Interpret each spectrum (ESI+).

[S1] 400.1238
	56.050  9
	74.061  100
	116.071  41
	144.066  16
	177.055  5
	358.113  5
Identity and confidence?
Best ion formula, uncertain: C17H22NO10+. Confidence 0.71. Collision energy 27.5.
Annotated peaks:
56.050 = C3H6N+
74.061 = C3H8NO+
116.071 = C5H10NO2+
144.066 = C6H10NO3+
177.055 = C10H9O3+
358.113 = C15H20NO9+

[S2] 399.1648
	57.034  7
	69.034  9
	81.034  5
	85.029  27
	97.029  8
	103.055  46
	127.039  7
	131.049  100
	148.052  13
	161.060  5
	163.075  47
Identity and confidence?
Tentatively COc1cc(C=CCO)ccc1OC(CO)COC1OC(CO)C(O)C(O)C1O or a related isomer (C19H28O10, [M+H-H2O]+). Confidence 0.50. Collision energy 27.5.
Ranked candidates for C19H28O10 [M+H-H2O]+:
COc1cc(C=CCO)ccc1OC(CO)COC1OC(CO)C(O)C(O)C1O: 0.14
COc1cc(C=CCOC(CO)COC2OC(CO)C(O)C(O)C2O)ccc1O: 0.04
something else: 0.82
Annotated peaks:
57.034 = C3H5O+
69.034 = C4H5O+
81.034 = C5H5O+
85.029 = C4H5O2+
97.029 = C5H5O2+
103.055 = C8H7+
127.039 = C6H7O3+
131.049 = C9H7O+
148.052 = C9H8O2+•
161.060 = C10H9O2+
163.075 = C10H11O2+

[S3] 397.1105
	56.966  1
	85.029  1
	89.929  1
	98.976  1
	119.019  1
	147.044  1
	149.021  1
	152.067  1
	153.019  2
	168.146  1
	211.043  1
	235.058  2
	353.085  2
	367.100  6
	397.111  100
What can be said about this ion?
Ion C16H22NaO10+, likely [M+Na]+ of C16H22O10; structure open. Confidence 0.84. Collision energy 27.5.
Ranked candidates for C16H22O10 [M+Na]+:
Geniposidic acid, O=C(O)C1=COC(OC2OC(CO)C(O)C(O)C2O)C2C(CO)=CCC12: 0.13
something else: 0.87
Annotated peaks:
85.029 = C4H5O2+
147.044 = C9H7O2+
149.021 = C6H6NaO3+
153.019 = C7H5O4+
235.058 = C10H12NaO5+
353.085 = C14H18NaO9+
367.100 = C15H20NaO9+
397.111 = precursor

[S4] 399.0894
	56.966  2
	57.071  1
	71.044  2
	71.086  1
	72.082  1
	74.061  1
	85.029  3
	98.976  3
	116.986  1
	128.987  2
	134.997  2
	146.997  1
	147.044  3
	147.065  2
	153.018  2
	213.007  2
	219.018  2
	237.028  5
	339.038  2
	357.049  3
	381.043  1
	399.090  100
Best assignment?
By mass alone: 147.065 C6H11O4+, 85.029 C4H5O2+. No formula scored well. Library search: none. Collision energy 27.5.

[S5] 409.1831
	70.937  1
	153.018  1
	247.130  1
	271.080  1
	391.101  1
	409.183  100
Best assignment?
Best ion formula, uncertain: C19H30NaO8+. Confidence 0.81. Collision energy 27.5.
Annotated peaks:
153.018 = C7H5O4+
247.130 = C13H20NaO3+
271.080 = C10H16NaO7+
409.183 = precursor

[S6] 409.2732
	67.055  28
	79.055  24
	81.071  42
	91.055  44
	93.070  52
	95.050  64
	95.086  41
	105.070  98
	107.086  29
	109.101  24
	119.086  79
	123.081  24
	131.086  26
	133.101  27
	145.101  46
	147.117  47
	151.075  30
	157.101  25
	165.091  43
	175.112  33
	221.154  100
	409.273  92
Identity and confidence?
Ion C27H37O3+, likely [M+H]+ of C27H36O3; structure open. Confidence 0.81. Collision energy 27.5.
Ranked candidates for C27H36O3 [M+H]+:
Apo-10'-violaxanthal, CC(C=CC=O)=CC=CC=C(C)C=CC=C(C)C=CC12OC1(C)CC(O)CC2(C)C: 0.23
CC(C=CC=O)=CC=CC=C(C)C=CC=C(C)C1C=C2C(C)(C)CC(O)CC2(C)O1 (in silico): 0.05
CC(=O)CCCC(C)(C)C(=O)C=CC(C)=CC=CC(C)=CC=CC=C(C)C=CC=O: 0.03
something else: 0.69
Annotated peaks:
67.055 = C5H7+
79.055 = C6H7+
81.071 = C6H9+
91.055 = C7H7+
93.070 = C7H9+
95.050 = C6H7O+
95.086 = C7H11+
105.070 = C8H9+
107.086 = C8H11+
109.101 = C8H13+
119.086 = C9H11+
123.081 = C8H11O+
131.086 = C10H11+
133.101 = C10H13+
145.101 = C11H13+
147.117 = C11H15+
151.075 = C9H11O2+
157.101 = C12H13+
165.091 = C10H13O2+
175.112 = C12H15O+
221.154 = C14H21O2+
409.273 = precursor

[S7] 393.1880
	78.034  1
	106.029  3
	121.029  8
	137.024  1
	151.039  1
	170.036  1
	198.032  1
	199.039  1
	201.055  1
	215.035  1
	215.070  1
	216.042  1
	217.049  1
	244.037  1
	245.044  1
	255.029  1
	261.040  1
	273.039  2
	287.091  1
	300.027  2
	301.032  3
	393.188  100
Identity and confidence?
Reads as calcium adduct ion (CaC13H34N2O7Na+). Confidence 0.58. Collision energy 27.5.

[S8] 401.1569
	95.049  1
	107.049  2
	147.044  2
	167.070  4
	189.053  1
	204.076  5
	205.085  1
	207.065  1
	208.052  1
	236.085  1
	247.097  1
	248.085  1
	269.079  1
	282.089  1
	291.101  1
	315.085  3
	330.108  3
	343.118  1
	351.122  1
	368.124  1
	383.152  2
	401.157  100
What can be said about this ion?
By mass alone: 167.070 C9H11O3+, 107.049 C7H7O+, 95.049 C6H7O+. No formula scored well. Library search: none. Collision energy 27.5.

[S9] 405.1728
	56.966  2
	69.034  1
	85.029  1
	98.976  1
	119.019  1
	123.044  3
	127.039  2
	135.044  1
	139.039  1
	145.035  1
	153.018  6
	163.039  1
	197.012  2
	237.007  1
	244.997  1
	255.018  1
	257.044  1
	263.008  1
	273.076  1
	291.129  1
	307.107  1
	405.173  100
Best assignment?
By mass alone: 139.039 C7H7O3+, 127.039 C6H7O3+, 123.044 C7H7O2+, 85.029 C4H5O2+. No formula scored well. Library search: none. Collision energy 27.5.

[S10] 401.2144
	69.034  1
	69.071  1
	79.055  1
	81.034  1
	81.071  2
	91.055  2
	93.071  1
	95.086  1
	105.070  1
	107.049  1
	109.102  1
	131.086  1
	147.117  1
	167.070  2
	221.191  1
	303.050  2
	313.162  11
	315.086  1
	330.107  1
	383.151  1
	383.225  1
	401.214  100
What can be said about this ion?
Best ion formula, uncertain: C16H29N6O6+. This spectrum alone may not be enough to confirm it. Confidence 0.62. Collision energy 27.5.
Annotated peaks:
69.034 = C4H5O+
69.071 = C5H9+
79.055 = C6H7+
81.034 = C5H5O+
81.071 = C6H9+
91.055 = C7H7+
93.071 = C7H9+
95.086 = C7H11+
105.070 = C8H9+
107.049 = C7H7O+
109.102 = C8H13+
131.086 = C10H11+
147.117 = C11H15+
167.070 = C9H11O3+
313.162 = C12H21N6O4+
401.214 = precursor

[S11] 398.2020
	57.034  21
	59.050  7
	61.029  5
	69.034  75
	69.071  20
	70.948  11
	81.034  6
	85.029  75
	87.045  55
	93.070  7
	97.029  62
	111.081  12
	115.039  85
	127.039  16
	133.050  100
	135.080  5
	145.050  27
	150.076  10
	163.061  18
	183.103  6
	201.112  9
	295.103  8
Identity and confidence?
Tentatively 3-Methyl-3-butenyl apiosyl-(1->6)-glucoside, C=C(C)CCOC1OC(COC2OCC(O)(CO)C2O)C(O)C(O)C1O or a related isomer (C16H28O10, [M+NH4]+). Confidence 0.51. Collision energy 27.5.
Ranked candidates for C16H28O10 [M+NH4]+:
3-Methyl-3-butenyl apiosyl-(1->6)-glucoside, C=C(C)CCOC1OC(COC2OCC(O)(CO)C2O)C(O)C(O)C1O: 0.10
something else: 0.90
Annotated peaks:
57.034 = C3H5O+
59.050 = C3H7O+
61.029 = C2H5O2+
69.034 = C4H5O+
69.071 = C5H9+
81.034 = C5H5O+
85.029 = C4H5O2+
87.045 = C4H7O2+
93.070 = C7H9+
97.029 = C5H5O2+
111.081 = C7H11O+
115.039 = C5H7O3+
127.039 = C6H7O3+
133.050 = C5H9O4+
135.080 = C9H11O+
145.050 = C6H9O4+
150.076 = C5H12NO4+
163.061 = C6H11O5+
201.112 = C10H17O4+
295.103 = C11H19O9+

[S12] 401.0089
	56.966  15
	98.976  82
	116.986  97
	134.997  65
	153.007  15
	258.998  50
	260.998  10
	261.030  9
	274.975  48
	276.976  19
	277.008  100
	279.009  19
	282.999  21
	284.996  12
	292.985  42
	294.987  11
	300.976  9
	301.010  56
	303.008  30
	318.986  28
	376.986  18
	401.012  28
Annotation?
Reads as calcium adduct ion (CaC13H15NO9S+). Confidence 0.72. Collision energy 27.5.

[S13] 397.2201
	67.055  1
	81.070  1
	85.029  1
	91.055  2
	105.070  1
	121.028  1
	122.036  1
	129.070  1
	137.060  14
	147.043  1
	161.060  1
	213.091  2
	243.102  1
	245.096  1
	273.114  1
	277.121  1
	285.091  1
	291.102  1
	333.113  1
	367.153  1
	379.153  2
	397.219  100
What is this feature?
By mass alone: 137.060 C8H9O2+, 129.070 C10H9+, 105.070 C8H9+, 91.055 C7H7+, 85.029 C4H5O2+, 81.070 C6H9+. No formula scored well. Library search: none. Collision energy 27.5.

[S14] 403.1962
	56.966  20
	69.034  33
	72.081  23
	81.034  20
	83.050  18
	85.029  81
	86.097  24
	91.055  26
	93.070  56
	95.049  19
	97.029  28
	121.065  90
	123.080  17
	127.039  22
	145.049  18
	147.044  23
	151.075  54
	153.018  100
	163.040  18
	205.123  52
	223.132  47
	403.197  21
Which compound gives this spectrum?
By mass alone: 151.075 C9H11O2+, 145.049 C6H9O4+, 127.039 C6H7O3+, 123.080 C8H11O+, 121.065 C8H9O+, 97.029 C5H5O2+, 95.049 C6H7O+. No formula scored well. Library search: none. Collision energy 27.5.

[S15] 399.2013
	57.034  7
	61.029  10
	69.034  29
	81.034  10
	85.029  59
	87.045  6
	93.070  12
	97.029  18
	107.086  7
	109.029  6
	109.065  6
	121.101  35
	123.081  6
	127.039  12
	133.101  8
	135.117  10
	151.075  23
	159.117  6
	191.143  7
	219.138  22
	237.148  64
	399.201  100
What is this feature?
Ion C20H31O8+, likely [M+H]+ of C20H30O8; structure open. Confidence 0.82. Collision energy 27.5.
Annotated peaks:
57.034 = C3H5O+
61.029 = C2H5O2+
69.034 = C4H5O+
81.034 = C5H5O+
85.029 = C4H5O2+
87.045 = C4H7O2+
93.070 = C7H9+
97.029 = C5H5O2+
107.086 = C8H11+
109.029 = C6H5O2+
109.065 = C7H9O+
121.101 = C9H13+
123.081 = C8H11O+
127.039 = C6H7O3+
133.101 = C10H13+
135.117 = C10H15+
151.075 = C9H11O2+
159.117 = C12H15+
191.143 = C13H19O+
219.138 = C14H19O2+
237.148 = C14H21O3+
399.201 = precursor

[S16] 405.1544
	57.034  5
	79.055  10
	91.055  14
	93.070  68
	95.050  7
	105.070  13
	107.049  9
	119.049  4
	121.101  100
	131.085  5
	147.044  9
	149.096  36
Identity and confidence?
Best ion formula, uncertain: C21H25O8+. Confidence 0.82. Collision energy 27.5.
Annotated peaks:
57.034 = C3H5O+
79.055 = C6H7+
91.055 = C7H7+
93.070 = C7H9+
95.050 = C6H7O+
105.070 = C8H9+
107.049 = C7H7O+
119.049 = C8H7O+
121.101 = C9H13+
131.085 = C10H11+
147.044 = C9H7O2+
149.096 = C10H13O+

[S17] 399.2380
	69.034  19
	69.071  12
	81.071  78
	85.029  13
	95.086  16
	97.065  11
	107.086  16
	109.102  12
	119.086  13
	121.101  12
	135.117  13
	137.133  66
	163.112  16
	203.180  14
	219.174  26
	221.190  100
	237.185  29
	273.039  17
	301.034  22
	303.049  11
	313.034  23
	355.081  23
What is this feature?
Mass differences fit C6H10O5 to 237.185, C6H12O6 to 219.174. By mass alone: 163.112 C11H15O+, 137.133 C10H17+, 135.117 C10H15+, 121.101 C9H13+, 119.086 C9H11+, 107.086 C8H11+. No formula scored well. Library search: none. Collision energy 27.5.

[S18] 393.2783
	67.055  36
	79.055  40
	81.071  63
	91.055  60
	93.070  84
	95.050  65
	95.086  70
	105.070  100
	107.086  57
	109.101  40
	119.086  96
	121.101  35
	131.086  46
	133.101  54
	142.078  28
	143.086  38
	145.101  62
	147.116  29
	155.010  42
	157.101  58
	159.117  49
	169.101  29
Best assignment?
Ion C27H37O2+, likely [M+H]+ of C27H36O2; structure open. Likely class: Prenol lipids. Confidence 0.74. Collision energy 27.5.
Ranked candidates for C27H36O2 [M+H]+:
3-hydroxy-10'-apo-alpha-carotenal, CC(C=CC=O)=CC=CC=C(C)C=CC=C(C)C=CC1C(C)=CC(O)CC1(C)C: 0.37
something else: 0.63
Annotated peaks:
67.055 = C5H7+
79.055 = C6H7+
81.071 = C6H9+
91.055 = C7H7+
93.070 = C7H9+
95.050 = C6H7O+
95.086 = C7H11+
105.070 = C8H9+
107.086 = C8H11+
109.101 = C8H13+
119.086 = C9H11+
121.101 = C9H13+
131.086 = C10H11+
133.101 = C10H13+
142.078 = C11H10+•
143.086 = C11H11+
145.101 = C11H13+
147.116 = C11H15+
157.101 = C12H13+
159.117 = C12H15+
169.101 = C13H13+

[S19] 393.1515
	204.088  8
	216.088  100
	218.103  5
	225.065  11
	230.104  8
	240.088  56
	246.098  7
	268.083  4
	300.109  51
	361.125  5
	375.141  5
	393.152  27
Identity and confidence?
Tentatively COC(=O)NC(C(=O)OC)C(O)Cc1c(C)nc2n(C)c3nc[nH]c3c(=O)n12 (C16H20N6O6, [M+H]+). Confidence 0.66. Collision energy 27.5.
Ranked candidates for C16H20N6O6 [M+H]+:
COC(=O)NC(C(=O)OC)C(O)Cc1c(C)nc2n(C)c3nc[nH]c3c(=O)n12: 0.66
COC(=O)NC(CC(O)c1c(C)nc2n(C)c3nc[nH]c3c(=O)n12)C(=O)OC (in silico): 0.03
something else: 0.31
Annotated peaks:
204.088 = C9H10N5O+
216.088 = C10H10N5O+
218.103 = C10H12N5O+
225.065 = C11H7N5O+•
230.104 = C11H12N5O+
240.088 = C12H10N5O+
268.083 = C13H10N5O2+
300.109 = C14H14N5O3+
361.125 = C15H17N6O5+
375.141 = C16H19N6O5+
393.152 = precursor

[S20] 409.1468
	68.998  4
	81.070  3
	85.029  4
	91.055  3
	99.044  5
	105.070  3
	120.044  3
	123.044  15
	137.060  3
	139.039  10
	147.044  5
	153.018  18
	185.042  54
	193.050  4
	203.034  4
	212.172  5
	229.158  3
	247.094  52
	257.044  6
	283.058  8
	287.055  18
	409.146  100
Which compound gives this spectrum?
Ion C18H26NaO9+, likely [M+Na]+ of C18H26O9; structure open. Confidence 0.79. Collision energy 27.5.
Annotated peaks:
68.998 = C3HO2+
81.070 = C6H9+
85.029 = C4H5O2+
91.055 = C7H7+
99.044 = C5H7O2+
105.070 = C8H9+
123.044 = C7H7O2+
137.060 = C8H9O2+
139.039 = C7H7O3+
147.044 = C9H7O2+
153.018 = C7H5O4+
185.042 = C6H10NaO5+
193.050 = C10H9O4+
203.034 = C11H7O4+
229.158 = C16H21O+
247.094 = C12H16NaO4+
409.146 = precursor

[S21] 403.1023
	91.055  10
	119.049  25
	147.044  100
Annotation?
Ion C20H19O9+, likely [M+H]+ of C20H18O9; structure open. Confidence 0.85. Collision energy 27.5.
Ranked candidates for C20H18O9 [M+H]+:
Cimicifugic acid K, O=C(C=Cc1ccc(O)cc1)OC(C(=O)O)C(O)(Cc1ccc(O)cc1)C(=O)O: 0.12
something else: 0.88
Annotated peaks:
91.055 = C7H7+
119.049 = C8H7O+
147.044 = C9H7O2+

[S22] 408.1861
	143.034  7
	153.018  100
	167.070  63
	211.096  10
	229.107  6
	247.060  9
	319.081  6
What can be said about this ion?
Best ion formula, uncertain: C17H30NO10+. Confidence 0.61. Collision energy 27.5.
Annotated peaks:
143.034 = C6H7O4+
153.018 = C7H5O4+
167.070 = C9H11O3+
211.096 = C11H15O4+
229.107 = C11H17O5+

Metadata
Species named by the depositors: Cheniella glauca
Instrument: Q Exactive
Title: Reference metabolome of Cheniella glauca, several tissues, redundant spectra removed
